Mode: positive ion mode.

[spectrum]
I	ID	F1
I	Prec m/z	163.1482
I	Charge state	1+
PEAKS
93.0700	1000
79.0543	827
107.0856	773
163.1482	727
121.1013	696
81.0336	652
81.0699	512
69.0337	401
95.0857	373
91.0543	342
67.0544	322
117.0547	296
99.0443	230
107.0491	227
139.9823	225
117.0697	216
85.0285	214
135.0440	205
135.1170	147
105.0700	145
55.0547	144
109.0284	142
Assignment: Losses from the precursor: C2H4 to 135.1170, C3H6 to 121.1013, C4H8 to 107.0856, C5H8 to 95.0857. Fragments with one fitting formula: 121.1013 C9H13+, 107.0856 C8H11+, 95.0857 C7H11+, 93.0700 C7H9+, 91.0543 C7H7+, 81.0699 C6H9+, 79.0543 C6H7+, 67.0544 C5H7+. It comes off at 0.2 min.

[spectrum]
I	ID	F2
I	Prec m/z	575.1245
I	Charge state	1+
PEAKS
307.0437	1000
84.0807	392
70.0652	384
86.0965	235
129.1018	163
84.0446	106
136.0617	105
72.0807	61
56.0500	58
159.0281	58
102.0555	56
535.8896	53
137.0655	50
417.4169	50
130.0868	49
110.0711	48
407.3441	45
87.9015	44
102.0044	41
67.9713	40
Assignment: Fragments with one fitting formula: 136.0617 C5H6N5+, 102.0555 C4H8NO2+, 86.0965 C5H12N+, 84.0807 C5H10N+, 84.0446 C4H6NO+, 72.0807 C4H10N+, 70.0652 C4H8N+, 56.0500 C3H6N+. It comes off at 0.6 min.

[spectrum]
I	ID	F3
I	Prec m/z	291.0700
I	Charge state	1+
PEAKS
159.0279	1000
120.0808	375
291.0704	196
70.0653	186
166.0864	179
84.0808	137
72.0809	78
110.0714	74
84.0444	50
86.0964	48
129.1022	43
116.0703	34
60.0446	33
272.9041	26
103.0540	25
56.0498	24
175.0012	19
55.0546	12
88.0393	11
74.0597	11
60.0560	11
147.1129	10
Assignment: Losses from the precursor: C5H8O4 to 159.0279. Peaks explained: 159.0279 C5H4N4NaO+, 120.0808 C8H10N+, 70.0653 C4H8N+. [M+Na]+ of C10H12N4O5, probably Inosine, O=c1nc[nH]c2c1ncn2C1OC(CO)C(O)C1O. Likely class: Purine nucleosides. It comes off at 0.8 min.
Possible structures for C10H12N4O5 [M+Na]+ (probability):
Inosine, O=c1nc[nH]c2c1ncn2C1OC(CO)C(O)C1O (82%)
something else (18%)

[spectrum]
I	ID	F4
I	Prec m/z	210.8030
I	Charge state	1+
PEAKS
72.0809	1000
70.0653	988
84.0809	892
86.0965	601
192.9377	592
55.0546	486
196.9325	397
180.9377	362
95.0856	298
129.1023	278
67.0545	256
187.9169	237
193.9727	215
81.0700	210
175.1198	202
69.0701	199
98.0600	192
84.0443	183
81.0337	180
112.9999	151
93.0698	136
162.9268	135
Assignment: Unassigned. It comes off at 0.9 min.

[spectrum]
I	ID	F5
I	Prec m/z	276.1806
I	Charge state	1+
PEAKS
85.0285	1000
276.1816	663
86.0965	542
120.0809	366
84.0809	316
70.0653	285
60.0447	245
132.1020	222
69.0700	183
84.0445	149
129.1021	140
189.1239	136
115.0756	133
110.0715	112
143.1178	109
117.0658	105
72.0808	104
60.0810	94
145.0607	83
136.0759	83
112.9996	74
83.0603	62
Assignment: A weak lead: CAR 6:0;O, C13H25NO5, [M+H]+. It comes off at 1.2 min.

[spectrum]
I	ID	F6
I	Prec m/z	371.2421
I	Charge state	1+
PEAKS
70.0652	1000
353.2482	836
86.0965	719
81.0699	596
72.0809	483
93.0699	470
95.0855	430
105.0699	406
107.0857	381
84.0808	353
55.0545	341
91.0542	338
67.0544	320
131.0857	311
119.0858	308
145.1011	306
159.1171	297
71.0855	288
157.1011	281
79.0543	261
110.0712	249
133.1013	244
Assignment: Fragments with one fitting formula: 107.0857 C8H11+, 105.0699 C8H9+, 95.0855 C7H11+, 93.0699 C7H9+, 86.0965 C5H12N+, 81.0699 C6H9+, 72.0809 C4H10N+, 70.0652 C4H8N+. It comes off at 2.6 min.

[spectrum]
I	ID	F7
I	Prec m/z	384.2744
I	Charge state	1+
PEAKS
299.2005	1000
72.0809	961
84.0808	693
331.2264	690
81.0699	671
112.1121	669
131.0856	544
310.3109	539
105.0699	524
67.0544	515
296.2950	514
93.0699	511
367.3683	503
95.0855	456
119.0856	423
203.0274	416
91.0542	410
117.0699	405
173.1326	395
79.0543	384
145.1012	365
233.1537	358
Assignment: Ion formula probably C21H38NO5+. It comes off at 2.9 min.

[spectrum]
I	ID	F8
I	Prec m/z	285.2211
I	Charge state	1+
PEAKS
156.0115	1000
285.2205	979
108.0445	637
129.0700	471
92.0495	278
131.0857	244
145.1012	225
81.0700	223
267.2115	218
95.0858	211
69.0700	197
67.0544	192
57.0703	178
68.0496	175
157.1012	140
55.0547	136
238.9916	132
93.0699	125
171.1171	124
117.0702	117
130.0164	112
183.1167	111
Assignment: Losses from the precursor: H2O to 267.2115. Main product ions: 267.2115 C20H27+, 145.1012 C11H13+, 131.0857 C10H11+, 129.0700 C10H9+, 95.0858 C7H11+, 81.0700 C6H9+. Composition C20H29O+; not identified further. It comes off at 3.1 min.

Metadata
Organism: Mus musculus
Instrument: Q Exactive
Study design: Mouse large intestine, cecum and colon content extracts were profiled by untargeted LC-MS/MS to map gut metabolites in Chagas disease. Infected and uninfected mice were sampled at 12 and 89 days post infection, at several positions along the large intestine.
Run details: time: 89 days post infection; setting: 7.5 cm from anus; treatment: uninfected control; method: reverse phase C8, positive ESI, Q Exactive Plus, ddMS2; material: large intestine tissue; health: healthy
Title: Mice GIMap Large-Intestine Positive
